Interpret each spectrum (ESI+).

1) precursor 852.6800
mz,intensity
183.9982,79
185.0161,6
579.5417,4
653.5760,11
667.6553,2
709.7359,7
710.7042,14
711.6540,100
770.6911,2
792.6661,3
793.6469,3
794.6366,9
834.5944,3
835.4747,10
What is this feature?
Ion formula probably C50H95NO7P+. Retention 3303 s.
Peaks: 183.9982 C3H7NO6P+; 794.6366 C47H89NO6P+ (loss of C3H6O)

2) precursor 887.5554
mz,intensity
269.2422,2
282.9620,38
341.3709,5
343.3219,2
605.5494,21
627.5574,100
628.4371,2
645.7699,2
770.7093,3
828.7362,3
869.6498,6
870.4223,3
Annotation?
Tentatively the lipid PI 38:4 (C47H83O13P, [M+H]+). This scan alone may not settle the call. Retention 3286 s.

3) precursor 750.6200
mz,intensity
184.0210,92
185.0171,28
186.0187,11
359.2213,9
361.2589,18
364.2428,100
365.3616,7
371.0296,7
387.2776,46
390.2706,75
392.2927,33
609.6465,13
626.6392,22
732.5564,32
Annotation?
Ion formula probably C45H84NO7+. This scan alone may not settle the call. Retention 3295 s.

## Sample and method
Source: Homo sapiens
MS platform: LTQ Orbitrap Velos
Preparation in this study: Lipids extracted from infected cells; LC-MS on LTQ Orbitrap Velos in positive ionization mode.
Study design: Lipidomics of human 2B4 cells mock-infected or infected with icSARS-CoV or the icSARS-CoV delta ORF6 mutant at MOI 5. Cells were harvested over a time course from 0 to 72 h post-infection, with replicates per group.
Time: 24 h post-infection
Material: cells
Strain: 2B4
Method: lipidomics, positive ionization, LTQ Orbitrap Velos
Dose: MOI 5
Treatment: icSARS-CoV infection
Dataset: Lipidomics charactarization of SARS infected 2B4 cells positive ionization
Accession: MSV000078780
